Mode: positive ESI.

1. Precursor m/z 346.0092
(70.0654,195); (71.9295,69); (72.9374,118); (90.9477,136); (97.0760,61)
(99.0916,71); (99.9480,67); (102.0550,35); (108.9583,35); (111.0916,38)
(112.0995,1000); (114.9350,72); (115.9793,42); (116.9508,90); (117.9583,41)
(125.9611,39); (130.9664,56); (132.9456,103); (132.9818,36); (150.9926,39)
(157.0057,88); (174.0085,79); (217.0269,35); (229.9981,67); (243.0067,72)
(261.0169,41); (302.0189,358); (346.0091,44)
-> Probably not a sample metabolite as such: iron adduct ion, FeC10H14N2O8+. (p = 0.67). Observed at 399 s.

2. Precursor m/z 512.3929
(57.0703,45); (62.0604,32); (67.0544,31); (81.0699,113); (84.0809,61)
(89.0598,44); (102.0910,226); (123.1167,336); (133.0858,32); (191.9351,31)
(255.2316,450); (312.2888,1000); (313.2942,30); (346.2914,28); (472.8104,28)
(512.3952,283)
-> C29H54NO6+; most likely C29H53NO6 as [M+H]+. No structure assigned. (p = 0.76). Observed at 402 s.
Peak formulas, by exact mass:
57.0703: C4H9+
81.0699: C6H9+
84.0809: C5H10N+
102.0910: C5H12NO+
123.1167: C9H15+
255.2316: C16H31O2+
312.2888: C19H38NO2+
512.3952: precursor
Candidates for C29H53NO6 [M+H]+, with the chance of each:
CCCCCCCCCCCCCC(=O)OCCN1C(C)(C)CC(OC(=O)CCC(=O)O)CC1(C)C (in silico): 17%
other: 83%

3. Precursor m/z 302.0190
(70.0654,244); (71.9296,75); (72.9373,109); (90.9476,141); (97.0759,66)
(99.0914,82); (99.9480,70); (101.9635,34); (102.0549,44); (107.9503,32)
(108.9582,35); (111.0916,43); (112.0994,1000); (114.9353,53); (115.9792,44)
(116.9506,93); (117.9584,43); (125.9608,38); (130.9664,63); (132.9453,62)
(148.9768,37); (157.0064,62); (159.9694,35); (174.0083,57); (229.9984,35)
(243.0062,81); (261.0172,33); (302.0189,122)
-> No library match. Formula: undetermined. Small ions: 99.0914 C5H11N2+, 97.0759 C5H9N2+, 70.0654 C4H8N+. Commonly read as 70.0654 (proline immonium), though other structures fit. Observed at 399 s.

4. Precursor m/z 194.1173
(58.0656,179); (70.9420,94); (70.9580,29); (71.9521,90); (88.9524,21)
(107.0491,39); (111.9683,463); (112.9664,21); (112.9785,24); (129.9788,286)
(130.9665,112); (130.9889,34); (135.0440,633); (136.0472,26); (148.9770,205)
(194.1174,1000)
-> Tentatively (4-carboxyphenyl)methyl-trimethylazanium, C[N+](C)(C)Cc1ccc(C(=O)O)cc1 (C11H16NO2, [M]+). Observed at 403 s.

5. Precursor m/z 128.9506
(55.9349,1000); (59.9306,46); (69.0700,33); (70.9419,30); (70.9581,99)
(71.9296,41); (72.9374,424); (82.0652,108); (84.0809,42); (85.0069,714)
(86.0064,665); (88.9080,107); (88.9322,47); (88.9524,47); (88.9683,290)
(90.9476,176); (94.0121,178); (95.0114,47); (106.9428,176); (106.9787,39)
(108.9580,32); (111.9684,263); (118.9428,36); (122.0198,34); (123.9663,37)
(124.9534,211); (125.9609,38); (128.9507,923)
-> Likely inorganic or metal-containing ion. (p = 0.80). Observed at 404 s.

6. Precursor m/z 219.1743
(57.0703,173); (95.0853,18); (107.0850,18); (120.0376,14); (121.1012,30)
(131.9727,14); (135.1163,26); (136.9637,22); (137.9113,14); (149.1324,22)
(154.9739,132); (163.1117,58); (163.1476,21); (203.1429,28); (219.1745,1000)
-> The ion is C15H23O+. This scan alone may not settle the call. (p = 0.97). Observed at 397 s.
Peak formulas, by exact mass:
57.0703: C4H9+
95.0853: C7H11+
107.0850: C8H11+
121.1012: C9H13+ loss of C6H10O
135.1163: C10H15+ loss of C5H8O
149.1324: C11H17+ loss of C4H6O
163.1117: C11H15O+ loss of C4H8
163.1476: C12H19+ loss of C3H4O
203.1429: C14H19O+ loss of CH4
219.1745: precursor
Candidates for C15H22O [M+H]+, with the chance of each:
3,5-Di-tert-butylbenzaldehyde, CC(C)(C)c1cc(C=O)cc(C(C)(C)C)c1: 13%
beta-Sinensal, C=CC(=C)CCC=C(C)CCC=C(C)C=O: 3%
2-tert-butyl-4-methyl-6-(1-methylcyclopropyl)phenol, Cc1cc(C(C)(C)C)c(O)c(C2(C)CC2)c1: 3%
other: 81%

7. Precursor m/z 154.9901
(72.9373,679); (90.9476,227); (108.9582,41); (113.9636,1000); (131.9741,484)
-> Likely inorganic or metal-containing ion. (p = 0.80). Observed at 403 s.

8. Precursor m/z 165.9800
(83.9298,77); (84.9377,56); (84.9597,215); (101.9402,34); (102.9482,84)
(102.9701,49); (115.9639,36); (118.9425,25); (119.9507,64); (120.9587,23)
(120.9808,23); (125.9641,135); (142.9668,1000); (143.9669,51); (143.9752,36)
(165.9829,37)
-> Likely inorganic or metal-containing ion. (p = 0.80). Observed at 400 s.

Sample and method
Organism or sample type: Rattus norvegicus
Acquired on: Q Exactive
Preparation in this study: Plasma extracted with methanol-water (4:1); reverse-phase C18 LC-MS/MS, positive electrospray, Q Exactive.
Light cycle: circadian disruption
Time: day 60
Latitude and longitude as deposited: 40.10 N, 102.50 W
Treatment: prebiotic diet
Strain: Sprague-Dawley
Method: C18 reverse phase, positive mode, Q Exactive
Extract: methanol-water (4:1)
Material: blood plasma
Dataset: ONR Primary - Rat - plasma
